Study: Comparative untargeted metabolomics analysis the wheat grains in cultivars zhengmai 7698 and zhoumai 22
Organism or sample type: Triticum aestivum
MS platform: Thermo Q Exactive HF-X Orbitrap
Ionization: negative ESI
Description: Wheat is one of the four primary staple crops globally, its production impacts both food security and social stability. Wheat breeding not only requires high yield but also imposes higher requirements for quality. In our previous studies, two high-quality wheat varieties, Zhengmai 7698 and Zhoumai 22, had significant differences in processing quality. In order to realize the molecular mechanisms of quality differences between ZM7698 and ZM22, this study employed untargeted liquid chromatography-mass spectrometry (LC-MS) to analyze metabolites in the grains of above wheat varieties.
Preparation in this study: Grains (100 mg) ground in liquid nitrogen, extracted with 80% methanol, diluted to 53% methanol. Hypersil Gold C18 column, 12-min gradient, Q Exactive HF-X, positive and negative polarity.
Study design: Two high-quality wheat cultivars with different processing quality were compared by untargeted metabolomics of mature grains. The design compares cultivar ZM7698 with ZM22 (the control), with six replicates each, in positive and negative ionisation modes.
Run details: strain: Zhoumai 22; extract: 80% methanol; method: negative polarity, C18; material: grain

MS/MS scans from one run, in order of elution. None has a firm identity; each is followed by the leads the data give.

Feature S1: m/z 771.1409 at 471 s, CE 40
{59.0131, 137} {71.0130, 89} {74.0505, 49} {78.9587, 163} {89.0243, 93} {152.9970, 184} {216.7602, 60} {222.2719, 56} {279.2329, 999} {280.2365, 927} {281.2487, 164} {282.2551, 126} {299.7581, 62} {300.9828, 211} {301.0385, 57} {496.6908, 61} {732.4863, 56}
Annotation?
No formula scored well. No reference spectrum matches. The spectrum may be mixed.

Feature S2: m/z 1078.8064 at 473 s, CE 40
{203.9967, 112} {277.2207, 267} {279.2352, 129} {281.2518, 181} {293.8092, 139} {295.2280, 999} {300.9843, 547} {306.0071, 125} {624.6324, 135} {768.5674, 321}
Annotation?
Best ion formula, uncertain: C62H113NO11P-.

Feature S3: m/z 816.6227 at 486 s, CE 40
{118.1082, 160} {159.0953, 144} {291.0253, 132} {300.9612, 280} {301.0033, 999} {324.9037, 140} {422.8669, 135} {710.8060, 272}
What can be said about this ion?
Best ion formula, uncertain: C45H86NO11-. Another ion of the same compound would help confirm this.

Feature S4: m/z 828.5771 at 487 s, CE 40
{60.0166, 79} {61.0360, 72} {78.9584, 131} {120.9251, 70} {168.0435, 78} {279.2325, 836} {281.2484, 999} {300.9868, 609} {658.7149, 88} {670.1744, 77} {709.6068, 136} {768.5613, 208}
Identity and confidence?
The ion is C45H83NO10P-.

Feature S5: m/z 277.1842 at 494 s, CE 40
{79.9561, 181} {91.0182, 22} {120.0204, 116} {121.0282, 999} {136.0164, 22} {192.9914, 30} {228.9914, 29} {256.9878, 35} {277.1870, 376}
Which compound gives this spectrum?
Candidate ion formulas, none certain: C14H29O3S- (score 0.50, explains 42%). The first would be C14H30O3S as [M-H]-. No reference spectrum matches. The spectrum may be mixed.

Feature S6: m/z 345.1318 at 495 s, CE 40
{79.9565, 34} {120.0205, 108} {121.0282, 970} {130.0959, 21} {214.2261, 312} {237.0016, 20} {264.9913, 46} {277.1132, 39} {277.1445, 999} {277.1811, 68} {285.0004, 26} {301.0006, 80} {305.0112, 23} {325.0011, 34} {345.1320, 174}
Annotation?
Best ion formula, uncertain: C17H22NaO6-. Another ion of the same compound would help confirm this.

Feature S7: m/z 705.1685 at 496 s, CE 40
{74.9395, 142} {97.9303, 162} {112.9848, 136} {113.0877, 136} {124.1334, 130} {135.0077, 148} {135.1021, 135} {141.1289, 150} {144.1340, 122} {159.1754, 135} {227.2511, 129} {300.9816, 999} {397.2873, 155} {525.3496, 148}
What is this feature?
Candidate ion formulas, none certain: C32H33O18- (score 0.41, explains 30%). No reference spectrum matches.

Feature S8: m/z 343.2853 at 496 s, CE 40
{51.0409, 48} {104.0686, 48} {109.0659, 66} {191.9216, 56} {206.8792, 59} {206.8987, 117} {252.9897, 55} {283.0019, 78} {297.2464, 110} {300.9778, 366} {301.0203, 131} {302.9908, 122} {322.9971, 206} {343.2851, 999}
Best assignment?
Best ion formula, uncertain: C20H39O4-. A better scan would help confirm this. The spectrum may be mixed.
